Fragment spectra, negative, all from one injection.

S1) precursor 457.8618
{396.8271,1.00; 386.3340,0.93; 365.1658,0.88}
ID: Likely multiply charged ion. This ion alone may not settle the call. (p = 0.90). RT 10.9 min.

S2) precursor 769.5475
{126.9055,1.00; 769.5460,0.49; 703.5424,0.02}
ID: Ion formula probably C43H77O11-. Much of the strong signal is not assigned to this ion. RT 10.7 min.

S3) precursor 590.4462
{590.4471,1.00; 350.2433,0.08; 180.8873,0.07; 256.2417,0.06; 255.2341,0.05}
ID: Ion formula probably C32H64NO6S-. RT 9.0 min.

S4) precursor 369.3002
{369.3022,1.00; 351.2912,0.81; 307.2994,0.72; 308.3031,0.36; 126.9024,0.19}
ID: Likely formula C22H42O4 ([M-H]-, ion C22H41O4-). RT 7.6 min.

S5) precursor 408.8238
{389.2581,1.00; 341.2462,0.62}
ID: Likely multiply charged ion. This ion alone may not settle the call. (p = 0.90) The spectrum may be mixed. RT 10.2 min.

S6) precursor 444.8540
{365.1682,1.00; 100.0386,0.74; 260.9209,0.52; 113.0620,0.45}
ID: Likely multiply charged ion. This ion alone may not settle the call. (p = 0.90) The spectrum may be mixed. RT 10.8 min.

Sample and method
Organism: Asparagopsis taxiformis
Mass spectrometer: Bruker timsTOF
Sample metadata: time: Summer; sampling year: 2022; material: gametophyte thalli; fractiontype: H'; chromatography: Reversed phase; Phenomenex Kinetex C18 (50 x 2.1mm,1.7um)
Data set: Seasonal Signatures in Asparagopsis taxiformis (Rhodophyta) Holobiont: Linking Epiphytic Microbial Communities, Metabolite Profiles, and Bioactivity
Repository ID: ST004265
